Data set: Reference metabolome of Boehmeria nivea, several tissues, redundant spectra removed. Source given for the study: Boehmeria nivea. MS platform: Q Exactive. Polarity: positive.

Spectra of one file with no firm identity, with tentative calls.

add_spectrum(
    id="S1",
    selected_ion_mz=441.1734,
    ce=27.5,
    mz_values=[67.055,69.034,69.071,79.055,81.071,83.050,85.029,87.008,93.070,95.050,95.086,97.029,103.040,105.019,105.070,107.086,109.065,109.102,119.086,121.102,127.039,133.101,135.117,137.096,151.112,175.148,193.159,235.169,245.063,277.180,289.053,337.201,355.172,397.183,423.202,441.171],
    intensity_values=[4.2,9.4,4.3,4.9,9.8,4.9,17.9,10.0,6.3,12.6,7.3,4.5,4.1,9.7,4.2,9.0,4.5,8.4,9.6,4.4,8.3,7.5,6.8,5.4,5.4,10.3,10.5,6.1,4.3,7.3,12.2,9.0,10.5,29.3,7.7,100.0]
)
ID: Low-mass fragments fit 105.019 C3H5O4+, 95.050 C6H7O+, 87.008 C3H3O3+, 85.029 C4H5O2+, 81.071 C6H9+. Ranked ion formulas (unconfirmed): C25H29O5S+ (score 0.71, explains 86%); C19H30NaO10+ (score 0.27, explains 81%). Top candidate: [M+H]+ of C25H28O5S. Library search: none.

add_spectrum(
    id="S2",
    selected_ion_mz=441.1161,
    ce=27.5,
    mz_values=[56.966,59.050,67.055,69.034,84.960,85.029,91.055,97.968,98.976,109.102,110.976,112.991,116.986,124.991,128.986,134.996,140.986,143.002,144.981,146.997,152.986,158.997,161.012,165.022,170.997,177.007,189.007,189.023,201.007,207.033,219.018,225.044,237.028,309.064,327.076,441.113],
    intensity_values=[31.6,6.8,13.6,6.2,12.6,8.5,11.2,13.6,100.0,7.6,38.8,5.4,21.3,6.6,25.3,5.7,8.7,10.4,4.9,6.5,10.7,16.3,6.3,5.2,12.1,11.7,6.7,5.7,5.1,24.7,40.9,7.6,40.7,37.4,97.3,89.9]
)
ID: Low-mass fragments fit 109.102 C8H13+, 91.055 C7H7+. No formula scored well. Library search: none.

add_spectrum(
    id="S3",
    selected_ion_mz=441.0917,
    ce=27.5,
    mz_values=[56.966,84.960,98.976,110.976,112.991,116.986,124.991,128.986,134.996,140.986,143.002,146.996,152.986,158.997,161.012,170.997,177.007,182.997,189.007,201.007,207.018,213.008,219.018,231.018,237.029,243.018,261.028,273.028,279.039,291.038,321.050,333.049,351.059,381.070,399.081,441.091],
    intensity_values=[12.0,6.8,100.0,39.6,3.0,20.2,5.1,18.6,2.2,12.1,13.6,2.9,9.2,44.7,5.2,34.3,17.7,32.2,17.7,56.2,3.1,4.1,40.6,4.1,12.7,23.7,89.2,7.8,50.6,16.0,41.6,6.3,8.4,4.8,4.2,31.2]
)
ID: Likely metal adduct ion.

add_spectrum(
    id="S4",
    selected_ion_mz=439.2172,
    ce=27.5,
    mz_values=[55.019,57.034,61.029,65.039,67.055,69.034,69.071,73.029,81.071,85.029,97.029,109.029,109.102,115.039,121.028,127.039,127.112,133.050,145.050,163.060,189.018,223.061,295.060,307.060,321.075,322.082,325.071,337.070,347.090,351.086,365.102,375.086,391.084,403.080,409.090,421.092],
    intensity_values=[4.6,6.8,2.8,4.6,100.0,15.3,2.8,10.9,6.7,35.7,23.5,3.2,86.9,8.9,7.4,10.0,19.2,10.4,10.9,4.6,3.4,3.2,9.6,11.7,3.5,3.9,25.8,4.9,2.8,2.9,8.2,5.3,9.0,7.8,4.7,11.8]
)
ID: C19H35O11+; most likely C19H34O11 as [M+H]+. No structure assigned.

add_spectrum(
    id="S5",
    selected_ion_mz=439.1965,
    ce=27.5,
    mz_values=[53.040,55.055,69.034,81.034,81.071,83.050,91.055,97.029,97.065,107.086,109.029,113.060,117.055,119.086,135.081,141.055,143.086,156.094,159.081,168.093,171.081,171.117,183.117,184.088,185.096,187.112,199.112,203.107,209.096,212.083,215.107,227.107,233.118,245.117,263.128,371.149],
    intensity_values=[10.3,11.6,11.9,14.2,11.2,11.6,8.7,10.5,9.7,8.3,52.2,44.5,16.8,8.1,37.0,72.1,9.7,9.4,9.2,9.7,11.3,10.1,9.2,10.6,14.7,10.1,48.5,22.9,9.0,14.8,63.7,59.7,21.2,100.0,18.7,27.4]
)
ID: Main product ions: 245.117 C15H17O3+, 215.107 C14H15O2+, 141.055 C7H9O3+. Tentatively COC(=O)CC(C)(O)CC(=O)OCC1(C)CC(=O)C=C(C)C1(O)C=CC(C)=CC(=O)O or a related isomer (C22H30O9, [M+H]+).
Candidates for C22H30O9 [M+H]+, with the chance of each: COC(=O)CC(C)(O)CC(=O)OCC1(C)CC(=O)C=C(C)C1(O)C=CC(C)=CC(=O)O 0.20; something else 0.80

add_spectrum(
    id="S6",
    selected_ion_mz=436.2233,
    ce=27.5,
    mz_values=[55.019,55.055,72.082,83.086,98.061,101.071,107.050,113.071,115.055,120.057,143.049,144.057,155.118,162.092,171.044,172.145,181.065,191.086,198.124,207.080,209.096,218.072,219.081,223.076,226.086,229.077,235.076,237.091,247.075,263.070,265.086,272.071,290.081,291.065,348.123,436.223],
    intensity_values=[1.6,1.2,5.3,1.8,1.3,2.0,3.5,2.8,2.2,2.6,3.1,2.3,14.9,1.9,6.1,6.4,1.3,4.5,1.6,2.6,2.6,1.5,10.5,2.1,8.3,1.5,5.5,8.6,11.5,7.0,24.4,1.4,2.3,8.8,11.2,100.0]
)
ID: Fragments: 265.086 C17H13O3+, 155.118 C8H15N2O+. C25H30N3O4+; most likely C25H29N3O4 as [M+H]+. No structure assigned.
Candidates for C25H29N3O4 [M+H]+, with the chance of each: Cadabicine, O=C1C=Cc2ccc(O)c(c2)Oc2ccc(cc2)C=CC(=O)NCCCNCCCCN1 0.11; O=C1C=Cc2ccc(cc2)Oc2cc(ccc2O)C=CC(=O)NCCCNCCCCN1 (in silico) 0.04; O=C1C=CC23C=CC(=O)NCCCCNCCCNC(=O)C=Cc4ccc(c2c4)OC3C1 (in silico) 0.03; something else 0.82

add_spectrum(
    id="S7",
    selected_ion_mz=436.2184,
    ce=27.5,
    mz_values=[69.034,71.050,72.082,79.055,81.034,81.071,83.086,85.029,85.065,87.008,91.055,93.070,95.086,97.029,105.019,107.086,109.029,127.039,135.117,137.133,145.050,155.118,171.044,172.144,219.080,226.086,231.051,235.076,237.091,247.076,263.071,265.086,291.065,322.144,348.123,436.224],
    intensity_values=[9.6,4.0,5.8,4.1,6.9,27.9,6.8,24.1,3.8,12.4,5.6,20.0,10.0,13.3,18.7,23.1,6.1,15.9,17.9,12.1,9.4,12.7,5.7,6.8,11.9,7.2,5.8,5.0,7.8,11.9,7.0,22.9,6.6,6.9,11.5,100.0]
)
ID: Low-mass fragments fit 107.086 C8H11+, 105.019 C3H5O4+, 93.070 C7H9+, 85.029 C4H5O2+, 81.071 C6H9+. No formula scored well. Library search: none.

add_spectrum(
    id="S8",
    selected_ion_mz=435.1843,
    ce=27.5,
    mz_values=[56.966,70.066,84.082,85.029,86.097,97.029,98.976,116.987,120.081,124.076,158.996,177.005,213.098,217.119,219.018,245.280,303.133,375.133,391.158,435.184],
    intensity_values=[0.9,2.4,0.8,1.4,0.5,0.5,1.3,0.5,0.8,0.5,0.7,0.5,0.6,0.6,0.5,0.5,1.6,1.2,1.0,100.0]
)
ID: Low-mass fragments fit 124.076 C7H10NO+, 120.081 C8H10N+, 85.029 C4H5O2+, 84.082 C5H10N+. Possible markers: 120.081 (phenylalanine immonium), 84.082 (lysine or pipecolate immonium). No formula scored well. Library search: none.

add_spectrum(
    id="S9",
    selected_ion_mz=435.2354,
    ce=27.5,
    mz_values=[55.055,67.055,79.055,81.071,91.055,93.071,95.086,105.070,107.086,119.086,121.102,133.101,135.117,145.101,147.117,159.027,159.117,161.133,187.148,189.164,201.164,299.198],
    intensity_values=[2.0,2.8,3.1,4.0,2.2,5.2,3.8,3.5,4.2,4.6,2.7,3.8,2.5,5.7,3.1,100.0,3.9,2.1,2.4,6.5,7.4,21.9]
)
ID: Low-mass fragments fit 145.101 C11H13+, 93.071 C7H9+. Ranked ion formulas (unconfirmed): C22H36NaO7+ (score 0.28, explains 94%). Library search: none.

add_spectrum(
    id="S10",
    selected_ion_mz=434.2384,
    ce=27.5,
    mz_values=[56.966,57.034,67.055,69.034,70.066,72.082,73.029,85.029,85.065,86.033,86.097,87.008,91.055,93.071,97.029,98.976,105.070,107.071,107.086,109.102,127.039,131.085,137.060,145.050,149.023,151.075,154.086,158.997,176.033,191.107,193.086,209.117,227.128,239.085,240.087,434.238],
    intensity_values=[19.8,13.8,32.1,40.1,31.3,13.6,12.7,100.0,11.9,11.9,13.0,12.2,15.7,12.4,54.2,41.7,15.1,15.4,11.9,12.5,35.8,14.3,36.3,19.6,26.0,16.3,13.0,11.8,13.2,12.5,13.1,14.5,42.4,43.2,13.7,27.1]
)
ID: Best ion formula, uncertain: C20H36NO9+.

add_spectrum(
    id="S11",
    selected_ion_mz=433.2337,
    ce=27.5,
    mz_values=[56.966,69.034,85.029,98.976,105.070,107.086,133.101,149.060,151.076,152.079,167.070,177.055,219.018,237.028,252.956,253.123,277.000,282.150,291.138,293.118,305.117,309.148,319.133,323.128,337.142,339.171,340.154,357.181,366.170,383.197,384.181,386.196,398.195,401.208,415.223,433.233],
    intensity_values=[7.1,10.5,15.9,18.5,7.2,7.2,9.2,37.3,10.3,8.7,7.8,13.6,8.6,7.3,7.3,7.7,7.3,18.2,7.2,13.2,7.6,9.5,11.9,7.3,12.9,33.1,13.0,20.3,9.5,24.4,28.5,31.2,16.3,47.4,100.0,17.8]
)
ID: Neutral losses: CH4O to 401.208. Assigned ions: 415.223 C23H31N2O5+, 401.208 C22H29N2O5+, 386.196 C22H28NO5+, 384.181 C22H26NO5+, 339.171 C20H23N2O3+, 149.060 C9H9O2+. Best ion formula, uncertain: C23H33N2O6+.

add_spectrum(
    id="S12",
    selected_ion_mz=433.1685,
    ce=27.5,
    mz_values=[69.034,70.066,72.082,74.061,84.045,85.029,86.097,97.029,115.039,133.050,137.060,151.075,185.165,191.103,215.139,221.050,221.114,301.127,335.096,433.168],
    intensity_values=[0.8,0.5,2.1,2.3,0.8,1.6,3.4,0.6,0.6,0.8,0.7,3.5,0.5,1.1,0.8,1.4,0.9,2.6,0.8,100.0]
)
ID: Neutral losses: C5H8O4 to 301.127. Low-mass fragments fit 133.050 C5H9O4+, 86.097 C5H12N+, 85.029 C4H5O2+, 84.045 C4H6NO+, 74.061 C3H8NO+. Possible markers: 86.097 (leucine or isoleucine immonium), 84.045 (glutamate or glutamine fragment). No formula scored well. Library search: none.

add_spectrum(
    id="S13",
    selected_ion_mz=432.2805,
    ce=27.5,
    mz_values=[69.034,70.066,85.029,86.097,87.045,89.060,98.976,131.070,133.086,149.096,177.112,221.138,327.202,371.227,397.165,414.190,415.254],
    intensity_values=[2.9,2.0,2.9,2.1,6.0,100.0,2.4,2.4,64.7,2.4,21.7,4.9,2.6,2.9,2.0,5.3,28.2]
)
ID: Likely Nonaethylene glycol, OCCOCCOCCOCCOCCOCCOCCOCCOCCO (C18H38O10, [M+NH4]+). Likely class: Organooxygen compounds.
Candidates for C18H38O10 [M+NH4]+, with the chance of each: Nonaethylene glycol, OCCOCCOCCOCCOCCOCCOCCOCCOCCO 0.86; something else 0.14

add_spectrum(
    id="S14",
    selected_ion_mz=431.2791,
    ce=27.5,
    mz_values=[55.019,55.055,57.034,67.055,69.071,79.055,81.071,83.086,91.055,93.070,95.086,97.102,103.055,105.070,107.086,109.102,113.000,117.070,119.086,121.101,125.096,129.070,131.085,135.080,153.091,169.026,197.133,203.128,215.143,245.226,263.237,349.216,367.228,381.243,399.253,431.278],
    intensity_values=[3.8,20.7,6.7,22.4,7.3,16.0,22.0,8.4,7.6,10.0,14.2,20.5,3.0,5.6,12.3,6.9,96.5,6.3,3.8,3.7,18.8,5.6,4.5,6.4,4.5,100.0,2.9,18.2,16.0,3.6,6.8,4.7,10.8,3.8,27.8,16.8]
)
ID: Neutral losses: CH4O to 399.253. Assigned ions: 399.253 C25H35O4+, 125.096 C8H13O+, 97.102 C7H13+, 81.071 C6H9+, 67.055 C5H7+, 55.055 C4H7+. Best ion formula, uncertain: C26H39O5+.

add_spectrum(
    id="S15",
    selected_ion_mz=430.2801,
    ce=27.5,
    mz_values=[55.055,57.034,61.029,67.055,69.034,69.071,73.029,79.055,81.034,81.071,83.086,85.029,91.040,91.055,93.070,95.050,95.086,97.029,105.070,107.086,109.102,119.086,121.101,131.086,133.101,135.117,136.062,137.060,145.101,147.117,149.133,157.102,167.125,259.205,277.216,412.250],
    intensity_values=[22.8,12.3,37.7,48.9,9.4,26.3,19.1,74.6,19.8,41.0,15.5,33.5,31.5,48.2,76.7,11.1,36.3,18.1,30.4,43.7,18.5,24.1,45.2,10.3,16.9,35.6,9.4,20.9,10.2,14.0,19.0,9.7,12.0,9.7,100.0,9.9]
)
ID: Assigned ions: 277.216 C18H29O2+, 93.070 C7H9+, 79.055 C6H7+, 67.055 C5H7+. Best ion formula, uncertain: C22H40NO7+.

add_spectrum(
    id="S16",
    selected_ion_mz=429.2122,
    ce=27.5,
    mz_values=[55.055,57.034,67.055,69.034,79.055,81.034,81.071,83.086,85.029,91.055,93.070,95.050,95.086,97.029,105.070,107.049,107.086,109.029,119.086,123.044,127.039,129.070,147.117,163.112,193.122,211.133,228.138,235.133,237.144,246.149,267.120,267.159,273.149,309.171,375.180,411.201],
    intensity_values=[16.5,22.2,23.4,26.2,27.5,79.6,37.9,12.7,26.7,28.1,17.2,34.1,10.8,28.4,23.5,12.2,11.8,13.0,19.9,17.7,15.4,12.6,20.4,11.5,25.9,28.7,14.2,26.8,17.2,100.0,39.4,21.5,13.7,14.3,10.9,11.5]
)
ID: Neutral losses: C6H10O5 to 267.159. Low-mass fragments fit 97.029 C5H5O2+, 95.050 C6H7O+, 91.055 C7H7+, 81.071 C6H9+, 81.034 C5H5O+. Possible markers: 91.055 (benzyl or tropylium). No formula scored well. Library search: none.
